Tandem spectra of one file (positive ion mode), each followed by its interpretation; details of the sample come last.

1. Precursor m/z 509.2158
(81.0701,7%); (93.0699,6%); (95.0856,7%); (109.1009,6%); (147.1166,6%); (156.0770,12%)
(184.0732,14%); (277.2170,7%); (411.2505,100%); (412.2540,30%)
C24H38NaO8S+; most likely C24H38O8S as [M+Na]+. No structure assigned. Likely class: Steroids and steroid derivatives. This scan alone may not settle the call. Estimated probability 0.87. RT 212 s.
Ranked candidates for C24H38O8S [M+Na]+: 0.10 CC(CCC(=O)O)C1CCC2C3C(O)CC4CC(OS(=O)(=O)O)CCC4(C)C3CC(=O)C12C (in silico); 0.10 CC(CCC(=O)O)C1CCC2C3C(OS(=O)(=O)O)CC4CC(=O)CCC4(C)C3CC(O)C12C; 0.80 not listed
Fragment ions: 81.0701: C6H9+; 93.0699: C7H9+; 95.0856: C7H11+; 109.1009: C8H13+; 147.1166: C11H15+; 184.0732: C9H12O4+•; 277.2170: C18H29O2+; 411.2505: C24H36NaO4+ (loss of H2O4S)

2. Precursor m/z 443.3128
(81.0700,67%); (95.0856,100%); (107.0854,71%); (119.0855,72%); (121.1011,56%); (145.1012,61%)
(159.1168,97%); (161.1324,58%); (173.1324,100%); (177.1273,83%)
Formula candidates: C23H43N2O6+ 0.21. Fragments with one fitting formula: 173.1324 C13H17+, 161.1324 C12H17+, 159.1168 C12H15+, 145.1012 C11H13+, 119.0855 C9H11+, 107.0854 C8H11+, 95.0856 C7H11+, 81.0700 C6H9+. RT 213 s.

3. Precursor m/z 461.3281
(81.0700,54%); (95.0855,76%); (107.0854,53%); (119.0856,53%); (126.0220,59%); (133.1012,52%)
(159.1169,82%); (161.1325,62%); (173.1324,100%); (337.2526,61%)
Tentative composition C28H45O5+. This scan alone may not settle the call. Estimated probability 0.89. RT 213 s.
Fragment ions: 81.0700: C6H9+; 95.0855: C7H11+; 107.0854: C8H11+; 119.0856: C9H11+; 159.1169: C12H15+; 161.1325: C12H17+; 173.1324: C13H17+

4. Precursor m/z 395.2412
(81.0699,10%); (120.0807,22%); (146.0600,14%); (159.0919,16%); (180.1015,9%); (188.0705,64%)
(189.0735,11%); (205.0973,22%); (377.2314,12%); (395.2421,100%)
Precursor loses H2O to 377.2314. Fragments with one fitting formula: 159.0919 C10H11N2+, 120.0807 C8H10N+, 81.0699 C6H9+. Commonly read as 159.0919 (tryptophan immonium), 120.0807 (phenylalanine immonium), though other structures fit. RT 214 s.

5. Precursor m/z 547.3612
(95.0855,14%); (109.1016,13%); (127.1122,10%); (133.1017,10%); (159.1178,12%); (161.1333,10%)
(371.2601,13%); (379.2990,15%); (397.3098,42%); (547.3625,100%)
Tentative composition C32H51O7+. Estimated probability 0.55. RT 214 s.
Fragment ions: 95.0855: C7H11+; 109.1016: C8H13+; 127.1122: C8H15O+; 159.1178: C12H15+; 161.1333: C12H17+; 371.2601: C24H35O3+; 379.2990: C27H39O+; 397.3098: C27H41O2+; 547.3625: C32H51O7+ (precursor)

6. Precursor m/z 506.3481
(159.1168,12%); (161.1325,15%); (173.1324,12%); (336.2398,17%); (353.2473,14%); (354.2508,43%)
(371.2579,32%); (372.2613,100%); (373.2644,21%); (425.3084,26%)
Tentative composition C29H48NO6+. This scan alone may not settle the call. Much of the strong signal is not assigned to this ion. RT 215 s.

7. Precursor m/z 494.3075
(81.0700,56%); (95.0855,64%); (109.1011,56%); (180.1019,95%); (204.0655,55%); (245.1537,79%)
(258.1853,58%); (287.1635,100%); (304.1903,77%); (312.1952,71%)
Fragments with one fitting formula: 109.1011 C8H13+, 95.0855 C7H11+, 81.0700 C6H9+. RT 216 s.

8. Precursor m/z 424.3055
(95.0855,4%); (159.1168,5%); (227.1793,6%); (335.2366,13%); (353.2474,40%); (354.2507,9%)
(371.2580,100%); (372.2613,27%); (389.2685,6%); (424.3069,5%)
[M+NH4]+ of C24H38O5; probably 3-Dehydrocholic acid, CC(CCC(=O)O)C1CCC2C3C(O)CC4CC(=O)CCC4(C)C3CC(O)C12C or a near isomer. Likely class: Steroids and steroid derivatives. Estimated probability 0.88. RT 216 s.
Ranked candidates for C24H38O5 [M+NH4]+: 0.39 3-Dehydrocholic acid, CC(CCC(=O)O)C1CCC2C3C(O)CC4CC(=O)CCC4(C)C3CC(O)C12C; 0.61 not listed
Fragment ions: 159.1168: C12H15+; 227.1793: C17H23+; 335.2366: C24H31O+ (loss of H11NO4); 353.2474: C24H33O2+ (loss of H9NO3); 371.2580: C24H35O3+ (loss of 2 H2O + NH3); 389.2685: C24H37O4+ (loss of H2O + NH3); 424.3069: C24H42NO5+ (precursor)

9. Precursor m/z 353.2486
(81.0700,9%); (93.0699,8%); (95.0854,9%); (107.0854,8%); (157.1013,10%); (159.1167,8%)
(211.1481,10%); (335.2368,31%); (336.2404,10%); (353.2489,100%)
Tentative composition C24H33O2+. May be an in-source fragment. Estimated probability 0.79. RT 216 s.
Fragment ions: 81.0700: C6H9+; 93.0699: C7H9+; 95.0854: C7H11+; 107.0854: C8H11+; 157.1013: C12H13+; 159.1167: C12H15+; 211.1481: C16H19+; 335.2368: C24H31O+ (loss of H2O); 353.2489: C24H33O2+ (precursor)

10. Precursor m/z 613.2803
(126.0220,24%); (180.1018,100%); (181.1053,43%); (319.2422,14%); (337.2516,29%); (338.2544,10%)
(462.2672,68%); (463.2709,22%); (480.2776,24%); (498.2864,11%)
Tentatively 3-Sulfocholyltaurine, CC(CCC(=O)NCCS(=O)(=O)O)C1CCC2C3C(O)CC4CC(OS(=O)(=O)O)CCC4(C)C3CC(O)C12C or a related isomer (C26H45NO10S2, [M+NH4]+). Likely class: Steroids and steroid derivatives. Estimated probability 0.51. RT 216 s.
Ranked candidates for C26H45NO10S2 [M+NH4]+: 0.13 3-Sulfocholyltaurine, CC(CCC(=O)NCCS(=O)(=O)O)C1CCC2C3C(O)CC4CC(OS(=O)(=O)O)CCC4(C)C3CC(O)C12C; 0.06 CC(CCC(=O)NCCS(=O)(=O)O)C1CCC2C3C(OS(=O)(=O)O)CC4CC(O)CCC4(C)C3CC(O)C12C; 0.04 CC(CCC(=O)NCCS(=O)(=O)O)C1CCC2C3C(OS(=O)(=O)O)C(O)C4CC(O)CCC4(C)C3CCC12C; 0.77 not listed
Fragment ions: 126.0220: C2H8NO3S+; 180.1018: C10H14NO2+; 462.2672: C22H40NO9+; 480.2776: C22H42NO10+

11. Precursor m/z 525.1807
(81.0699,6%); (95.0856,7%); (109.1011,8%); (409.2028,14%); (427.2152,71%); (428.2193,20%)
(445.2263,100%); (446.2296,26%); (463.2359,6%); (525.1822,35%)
Precursor loses SO3 to 445.2263. Fragments with one fitting formula: 109.1011 C8H13+, 95.0856 C7H11+, 81.0699 C6H9+. RT 217 s.

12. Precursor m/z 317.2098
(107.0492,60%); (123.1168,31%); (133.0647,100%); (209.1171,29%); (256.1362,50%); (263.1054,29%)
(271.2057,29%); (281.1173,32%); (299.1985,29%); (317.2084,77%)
Precursor loses H2O to 299.1985, CH2O2 to 271.2057. Fragments with one fitting formula: 123.1168 C9H15+. RT 218 s.

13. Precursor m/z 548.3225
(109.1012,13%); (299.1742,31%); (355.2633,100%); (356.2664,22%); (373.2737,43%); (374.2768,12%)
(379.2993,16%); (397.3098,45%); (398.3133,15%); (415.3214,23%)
Tentative composition C27H50NO8S+. This scan alone may not settle the call. Estimated probability 0.79. RT 219 s.
Fragment ions: 109.1012: C8H13+; 299.1742: C15H25NO5+•; 355.2633: C24H35O2+; 373.2737: C24H37O3+

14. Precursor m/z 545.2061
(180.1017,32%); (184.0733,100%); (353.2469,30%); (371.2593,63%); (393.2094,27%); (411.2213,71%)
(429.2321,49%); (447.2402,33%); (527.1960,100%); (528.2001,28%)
Precursor loses H2O to 527.1960. RT 219 s.

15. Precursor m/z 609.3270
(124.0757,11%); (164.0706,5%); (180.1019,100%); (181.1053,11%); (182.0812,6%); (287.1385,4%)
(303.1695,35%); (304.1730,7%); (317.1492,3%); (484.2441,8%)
C33H45N4O7+; most likely C33H44N4O7 as [M+H]+. No structure assigned. Likely class: Tetrapyrroles and derivatives. Estimated probability 0.87. RT 219 s.
Ranked candidates for C33H44N4O7 [M+H]+: 0.30 CCC1=C(C)C(Cc2[nH]c(Cc3[nH]c(CC4NC(=O)C(C)=C4CCO)c(C)c3CCC(=O)O)c(CCC(=O)O)c2C)NC1=O; 0.04 CC=C1C(=O)NC(Cc2[nH]c(Cc3[nH]c(=CC4NC(=O)C(C)C4CC)c(=CO)c3CCC(=O)O)c(CCC(=O)O)c2C)C1C; 0.04 CCC1C(=O)NC(Cc2[nH]c(Cc3[nH]c(C=C4NC(=O)C(C)C4CC)c(C)c3CCC(=O)O)c(CCC(=O)O)c2C)C1=CO; 0.62 not listed
Fragment ions: 124.0757: C7H10NO+; 164.0706: C9H10NO2+; 180.1019: C10H14NO2+; 182.0812: C9H12NO3+; 287.1385: C16H19N2O3+; 303.1695: C17H23N2O3+; 484.2441: C26H34N3O6+

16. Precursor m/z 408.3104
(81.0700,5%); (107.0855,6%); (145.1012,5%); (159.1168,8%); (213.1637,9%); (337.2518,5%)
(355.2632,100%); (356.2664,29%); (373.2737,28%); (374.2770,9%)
Tentatively 7alpha-hydroxy-3-oxo-5beta-cholan-24-oate, CC(CCC(=O)O)C1CCC2C3C(O)CC4CC(=O)CCC4(C)C3CCC12C or a related isomer (C24H38O4, [M+NH4]+). Likely class: Steroids and steroid derivatives. Estimated probability 0.69. RT 220 s.
Ranked candidates for C24H38O4 [M+NH4]+: 0.30 Apocholic acid, CC(CCC(=O)O)C1CCC2=C3CCC4CC(O)CCC4(C)C3CC(O)C21C; 0.12 7alpha-hydroxy-3-oxo-5beta-cholan-24-oate, CC(CCC(=O)O)C1CCC2C3C(O)CC4CC(=O)CCC4(C)C3CCC12C; 0.58 not listed
Fragment ions: 81.0700: C6H9+; 107.0855: C8H11+; 145.1012: C11H13+; 159.1168: C12H15+; 213.1637: C16H21+; 337.2518: C24H33O+ (loss of H9NO3); 355.2632: C24H35O2+ (loss of 2 H2O + NH3); 373.2737: C24H37O3+ (loss of H2O + NH3)

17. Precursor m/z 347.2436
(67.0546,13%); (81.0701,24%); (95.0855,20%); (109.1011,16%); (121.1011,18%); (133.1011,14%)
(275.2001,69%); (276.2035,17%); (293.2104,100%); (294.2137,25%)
C18H35O6+; most likely C18H34O6 as [M+H]+. No structure assigned. Likely class: Fatty Acyls. Estimated probability 1.00. RT 221 s.
Ranked candidates for C18H34O6 [M+H]+: 0.30 Phloionic acid, O=C(O)CCCCCCCC(O)C(O)CCCCCCCC(=O)O; 0.70 not listed
Fragment ions: 67.0546: C5H7+; 81.0701: C6H9+; 95.0855: C7H11+; 109.1011: C8H13+; 275.2001: C18H27O2+ (loss of H8O4); 293.2104: C18H29O3+ (loss of 3 H2O)

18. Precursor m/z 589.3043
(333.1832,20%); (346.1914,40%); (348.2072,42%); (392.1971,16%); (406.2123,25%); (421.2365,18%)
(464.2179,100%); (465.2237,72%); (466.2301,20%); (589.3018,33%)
C33H41N4O6+; most likely C33H40N4O6 as [M+H]+. No structure assigned. Likely class: Tetrapyrroles and derivatives. Estimated probability 0.83. RT 223 s.
Ranked candidates for C33H40N4O6 [M+H]+: 0.10 CC=C1C(=CC2=NC(=Cc3[nH]c(CC4NC(=O)C(CC)=C4C)c(C)c3CCC(=O)O)C(CCC(=O)O)=C2C)NC(=O)C1C (in silico); 0.90 not listed
Fragment ions: 346.1914: C22H24N3O+; 348.2072: C22H26N3O+; 392.1971: C23H26N3O3+; 406.2123: C24H28N3O3+; 464.2179: C26H30N3O5+; 465.2237: C26H31N3O5+•; 589.3018: C33H41N4O6+ (precursor)

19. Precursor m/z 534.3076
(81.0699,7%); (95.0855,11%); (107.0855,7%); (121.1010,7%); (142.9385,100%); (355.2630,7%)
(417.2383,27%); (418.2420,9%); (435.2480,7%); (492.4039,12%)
Fragments with one fitting formula: 107.0855 C8H11+, 95.0855 C7H11+, 81.0699 C6H9+. RT 224 s.

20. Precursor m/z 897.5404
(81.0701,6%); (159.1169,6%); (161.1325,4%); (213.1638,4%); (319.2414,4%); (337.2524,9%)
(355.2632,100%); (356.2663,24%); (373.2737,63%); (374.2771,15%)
Tentative composition C48H78N2NaO12+. This ion alone may not settle the call. Estimated probability 0.73. RT 225 s.
Fragment ions: 81.0701: C6H9+; 159.1169: C12H15+; 161.1325: C12H17+; 213.1638: C16H21+; 337.2524: C24H33O+; 355.2632: C24H35O2+; 373.2737: C24H37O3+

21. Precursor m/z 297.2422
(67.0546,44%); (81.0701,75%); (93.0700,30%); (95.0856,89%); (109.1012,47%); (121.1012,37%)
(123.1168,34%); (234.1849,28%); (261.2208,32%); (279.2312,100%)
A weak lead: FA 18:1;O2, C18H34O4, [M+H-H2O]+. Estimated probability 0.55. RT 226 s.
Fragment ions: 67.0546: C5H7+; 81.0701: C6H9+; 93.0700: C7H9+; 95.0856: C7H11+; 109.1012: C8H13+; 123.1168: C9H15+; 261.2208: C18H29O+ (loss of 2 H2O); 279.2312: C18H31O2+ (loss of H2O)

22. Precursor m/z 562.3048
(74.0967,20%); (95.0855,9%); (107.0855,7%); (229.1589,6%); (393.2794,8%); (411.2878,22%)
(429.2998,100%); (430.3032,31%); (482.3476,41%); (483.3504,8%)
Tentative composition C27H48NO9S+. RT 227 s.

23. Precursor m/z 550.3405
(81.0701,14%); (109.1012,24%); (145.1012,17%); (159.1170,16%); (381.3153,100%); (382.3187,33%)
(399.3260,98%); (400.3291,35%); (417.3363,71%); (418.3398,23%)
C27H52NO8S+; most likely C27H48O8S as [M+NH4]+. No structure assigned. RT 228 s.

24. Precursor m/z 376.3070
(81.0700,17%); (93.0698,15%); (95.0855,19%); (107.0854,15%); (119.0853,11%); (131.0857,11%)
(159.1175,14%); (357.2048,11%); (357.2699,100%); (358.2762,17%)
Tentative composition C20H42NO5+. This scan alone may not settle the call. RT 229 s.

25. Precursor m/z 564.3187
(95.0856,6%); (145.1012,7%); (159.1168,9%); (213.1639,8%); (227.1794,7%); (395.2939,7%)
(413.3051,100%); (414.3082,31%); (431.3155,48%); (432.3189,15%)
C27H50NO9S+; most likely C27H46O9S as [M+NH4]+. No structure assigned. RT 230 s.

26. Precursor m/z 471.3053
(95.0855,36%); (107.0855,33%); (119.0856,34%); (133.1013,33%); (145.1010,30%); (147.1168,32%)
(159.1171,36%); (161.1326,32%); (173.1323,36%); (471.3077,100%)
Formula candidates: C24H43N2O7+ 0.54. If right, neutral C24H42N2O7, [M+H]+. If C24H43N2O7+: fragments: 173.1323 C13H17+, 161.1326 C12H17+, 159.1171 C12H15+, 147.1168 C11H15+, 145.1010 C11H13+, 119.0856 C9H11+, 107.0855 C8H11+, 95.0855 C7H11+. RT 230 s.

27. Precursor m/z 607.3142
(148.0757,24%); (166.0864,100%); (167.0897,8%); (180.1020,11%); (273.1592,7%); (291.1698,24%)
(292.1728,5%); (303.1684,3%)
Tentative composition C33H43N4O7+. Likely class: Tetrapyrroles and derivatives. Estimated probability 0.88. RT 231 s.
Fragment ions: 148.0757: C9H10NO+; 166.0864: C9H12NO2+; 180.1020: C10H14NO2+; 273.1592: C16H21N2O2+; 291.1698: C16H23N2O3+

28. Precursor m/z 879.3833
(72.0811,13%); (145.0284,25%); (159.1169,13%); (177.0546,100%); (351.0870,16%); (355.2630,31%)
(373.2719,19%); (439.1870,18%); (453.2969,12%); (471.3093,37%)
C48H55N4O12+; most likely C48H54N4O12 as [M+H]+. No structure assigned. This scan alone may not settle the call. Estimated probability 0.80. RT 232 s.
Fragment ions: 72.0811: C4H10N+; 145.0284: C9H5O2+; 159.1169: C12H15+; 177.0546: C10H9O3+; 355.2630: C24H35O2+; 439.1870: C24H27N2O6+; 453.2969: C24H41N2O6+

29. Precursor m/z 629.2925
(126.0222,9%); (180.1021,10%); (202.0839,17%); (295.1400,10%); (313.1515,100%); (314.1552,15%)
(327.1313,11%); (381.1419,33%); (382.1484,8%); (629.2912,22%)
C33H42N4NaO7+; most likely C33H42N4O7 as [M+Na]+. No structure assigned. Likely class: Tetrapyrroles and derivatives. Estimated probability 0.81. RT 233 s.
Fragment ions: 180.1021: C10H14NO2+; 202.0839: C10H13NNaO2+; 629.2912: C33H42N4NaO7+ (precursor)

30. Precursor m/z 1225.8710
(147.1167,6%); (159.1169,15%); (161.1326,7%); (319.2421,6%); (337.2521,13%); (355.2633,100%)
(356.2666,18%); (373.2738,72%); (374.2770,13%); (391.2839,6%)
Fragments with one fitting formula: 161.1326 C12H17+, 159.1169 C12H15+, 147.1167 C11H15+. RT 235 s.

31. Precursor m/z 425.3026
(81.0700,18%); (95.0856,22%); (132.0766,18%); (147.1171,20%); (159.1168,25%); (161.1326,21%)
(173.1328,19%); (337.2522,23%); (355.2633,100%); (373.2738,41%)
Tentative composition C28H41O3+. Estimated probability 0.74. RT 237 s.
Ranked candidates for C28H44O5 [M+H-2H2O]+: 0.13 CC(CCC(=O)OCC=CCO)C1CCC2C3CC(=O)C4CC(O)CCC4(C)C3CCC12C; 0.03 CC(CCC(=O)OCC#CCO)C1CCC2C3C(O)CC4CC(O)CCC4(C)C3CCC12C (in silico); 0.84 not listed
Fragment ions: 81.0700: C6H9+; 95.0856: C7H11+; 147.1171: C11H15+; 159.1168: C12H15+; 161.1326: C12H17+; 173.1328: C13H17+; 337.2522: C24H33O+ (loss of C4H8O2); 355.2633: C24H35O2+ (loss of C4H6O); 373.2738: C24H37O3+ (loss of C4H4)

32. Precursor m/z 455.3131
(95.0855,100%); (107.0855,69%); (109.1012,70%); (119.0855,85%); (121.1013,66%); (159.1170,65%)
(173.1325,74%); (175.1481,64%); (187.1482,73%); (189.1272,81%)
Fragments with one fitting formula: 173.1325 C13H17+, 159.1170 C12H15+, 119.0855 C9H11+, 109.1012 C8H13+, 107.0855 C8H11+, 95.0855 C7H11+. RT 238 s.

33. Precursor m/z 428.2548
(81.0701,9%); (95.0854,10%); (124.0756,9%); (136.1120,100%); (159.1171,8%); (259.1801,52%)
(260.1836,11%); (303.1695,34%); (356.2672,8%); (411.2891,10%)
Formula candidates: C24H34N3O4+ 0.20. Fragments with one fitting formula: 159.1171 C12H15+, 136.1120 C9H14N+, 95.0854 C7H11+, 81.0701 C6H9+. RT 239 s.

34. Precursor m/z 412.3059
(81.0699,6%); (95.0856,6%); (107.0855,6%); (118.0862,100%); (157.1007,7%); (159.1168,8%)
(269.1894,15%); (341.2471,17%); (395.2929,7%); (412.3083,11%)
Composition C23H42NO5+; not identified further. Likely class: Steroids and steroid derivatives. This scan alone may not settle the call. Estimated probability 0.93. RT 239 s.
Fragment ions: 81.0699: C6H9+; 95.0856: C7H11+; 107.0855: C8H11+; 157.1007: C12H13+; 159.1168: C12H15+; 341.2471: C23H33O2+ (loss of H9NO3); 412.3083: C23H42NO5+ (precursor)

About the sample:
Organism: Mus musculus
MS platform: Q Exactive
Study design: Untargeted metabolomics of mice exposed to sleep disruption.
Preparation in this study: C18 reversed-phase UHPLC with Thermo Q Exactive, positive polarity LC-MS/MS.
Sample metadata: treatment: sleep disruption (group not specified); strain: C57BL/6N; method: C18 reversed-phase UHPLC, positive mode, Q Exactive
Title: ONR MouseStudy
Repository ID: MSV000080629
